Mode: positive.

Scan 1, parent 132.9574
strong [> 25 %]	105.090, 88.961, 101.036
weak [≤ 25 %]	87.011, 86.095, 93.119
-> Reads as inorganic or metal-containing ion. A better scan would help confirm this. (p = 0.55). RT 646 s.

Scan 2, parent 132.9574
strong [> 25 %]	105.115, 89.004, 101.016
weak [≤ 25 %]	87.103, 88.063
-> Reads as inorganic or metal-containing ion. A better scan would help confirm this. (p = 0.64). RT 648 s.

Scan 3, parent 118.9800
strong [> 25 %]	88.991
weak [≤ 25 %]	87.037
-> Reads as inorganic or metal-containing ion. A better scan would help confirm this. (p = 0.78). RT 651 s.

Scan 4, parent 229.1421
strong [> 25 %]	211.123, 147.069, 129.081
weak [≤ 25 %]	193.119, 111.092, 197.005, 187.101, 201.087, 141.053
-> Composition C12H21O4+; not identified further. A better scan would help confirm this. Some main peaks are unassigned, so the spectrum may be mixed. RT 648 s.

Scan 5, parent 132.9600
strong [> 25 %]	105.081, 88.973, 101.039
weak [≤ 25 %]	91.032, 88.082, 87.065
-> Reads as inorganic or metal-containing ion. A better scan would help confirm this. (p = 0.78). RT 652 s.

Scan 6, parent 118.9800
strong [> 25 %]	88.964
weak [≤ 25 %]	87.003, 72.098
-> Reads as inorganic or metal-containing ion. A better scan would help confirm this. (p = 0.78). RT 647 s.

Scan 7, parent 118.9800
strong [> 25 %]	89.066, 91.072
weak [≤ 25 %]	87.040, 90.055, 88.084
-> Reads as inorganic or metal-containing ion. A better scan would help confirm this. (p = 0.78). RT 650 s.

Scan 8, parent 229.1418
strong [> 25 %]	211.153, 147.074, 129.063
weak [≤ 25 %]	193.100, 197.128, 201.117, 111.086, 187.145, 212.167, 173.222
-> Ion formula probably C12H21O4+. A better scan would help confirm this. Some main peaks are unassigned, so the spectrum may be mixed. RT 651 s.

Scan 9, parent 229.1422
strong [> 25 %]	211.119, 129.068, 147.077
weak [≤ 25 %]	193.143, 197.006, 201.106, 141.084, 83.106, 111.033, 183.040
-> Ion formula probably C12H21O4+. A better scan would help confirm this. Some main peaks are unassigned, so the spectrum may be mixed. RT 647 s.

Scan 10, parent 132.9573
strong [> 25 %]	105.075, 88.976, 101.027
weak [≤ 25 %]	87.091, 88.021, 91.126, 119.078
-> Reads as inorganic or metal-containing ion. A better scan would help confirm this. (p = 0.62). RT 649 s.

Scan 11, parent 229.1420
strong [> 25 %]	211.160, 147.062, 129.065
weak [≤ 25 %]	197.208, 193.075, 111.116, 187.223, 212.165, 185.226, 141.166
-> Ion formula probably C12H21O4+. A better scan would help confirm this. Some main peaks are unassigned, so the spectrum may be mixed. RT 649 s.

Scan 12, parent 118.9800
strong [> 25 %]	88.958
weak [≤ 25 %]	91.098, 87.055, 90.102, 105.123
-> Reads as inorganic or metal-containing ion. A better scan would help confirm this. (p = 0.78). RT 649 s.

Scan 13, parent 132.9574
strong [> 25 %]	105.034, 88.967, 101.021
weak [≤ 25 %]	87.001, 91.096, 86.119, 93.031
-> Reads as inorganic or metal-containing ion. A better scan would help confirm this. (p = 0.58). RT 647 s.

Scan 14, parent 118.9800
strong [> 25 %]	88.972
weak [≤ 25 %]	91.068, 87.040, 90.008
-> Reads as inorganic or metal-containing ion. A better scan would help confirm this. (p = 0.78). RT 652 s.

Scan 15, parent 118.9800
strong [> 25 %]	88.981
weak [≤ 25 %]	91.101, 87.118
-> Reads as inorganic or metal-containing ion. A better scan would help confirm this. (p = 0.78). RT 653 s.

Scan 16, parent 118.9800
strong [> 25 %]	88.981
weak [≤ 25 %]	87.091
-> Reads as inorganic or metal-containing ion. A better scan would help confirm this. (p = 0.78). RT 648 s.

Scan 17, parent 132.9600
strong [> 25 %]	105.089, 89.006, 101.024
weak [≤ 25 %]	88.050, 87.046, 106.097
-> Reads as inorganic or metal-containing ion. A better scan would help confirm this. (p = 0.78). RT 654 s.

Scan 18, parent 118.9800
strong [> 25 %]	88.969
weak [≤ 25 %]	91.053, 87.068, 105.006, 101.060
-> Reads as inorganic or metal-containing ion. A better scan would help confirm this. (p = 0.78). RT 646 s.

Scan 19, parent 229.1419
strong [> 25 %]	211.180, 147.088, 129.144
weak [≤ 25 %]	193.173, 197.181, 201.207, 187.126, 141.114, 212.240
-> Ion formula probably C12H21O4+. A better scan would help confirm this. Some main peaks are unassigned, so the spectrum may be mixed. RT 650 s.

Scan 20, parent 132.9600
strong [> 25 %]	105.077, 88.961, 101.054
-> Reads as inorganic or metal-containing ion. A better scan would help confirm this. (p = 0.78). RT 651 s.

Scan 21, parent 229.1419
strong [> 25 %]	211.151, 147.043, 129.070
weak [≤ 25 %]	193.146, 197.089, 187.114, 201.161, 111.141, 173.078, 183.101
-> Ion formula probably C12H21O4+. A better scan would help confirm this. Some main peaks are unassigned, so the spectrum may be mixed. RT 653 s.

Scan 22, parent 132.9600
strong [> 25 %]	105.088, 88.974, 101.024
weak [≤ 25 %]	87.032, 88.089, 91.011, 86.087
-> Reads as inorganic or metal-containing ion. A better scan would help confirm this. (p = 0.78). RT 653 s.

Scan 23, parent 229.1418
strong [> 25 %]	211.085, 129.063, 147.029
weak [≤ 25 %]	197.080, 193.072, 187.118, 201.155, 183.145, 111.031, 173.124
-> Ion formula probably C12H21O4+. A better scan would help confirm this. Some main peaks are unassigned, so the spectrum may be mixed. RT 652 s.

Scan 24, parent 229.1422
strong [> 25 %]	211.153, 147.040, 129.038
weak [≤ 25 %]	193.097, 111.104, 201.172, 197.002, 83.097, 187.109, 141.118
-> Ion formula probably C12H21O4+. A better scan would help confirm this. Some main peaks are unassigned, so the spectrum may be mixed. RT 647 s.

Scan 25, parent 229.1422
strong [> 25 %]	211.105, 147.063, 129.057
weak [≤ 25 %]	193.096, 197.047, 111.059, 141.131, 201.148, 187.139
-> Composition C12H21O4+; not identified further. A better scan would help confirm this. Some main peaks are unassigned, so the spectrum may be mixed. RT 646 s.

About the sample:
Source: Homo sapiens
Acquired on: LTQ Orbitrap Velos (Thermo Scientific)
This injection: material: maternal plasma
Dataset: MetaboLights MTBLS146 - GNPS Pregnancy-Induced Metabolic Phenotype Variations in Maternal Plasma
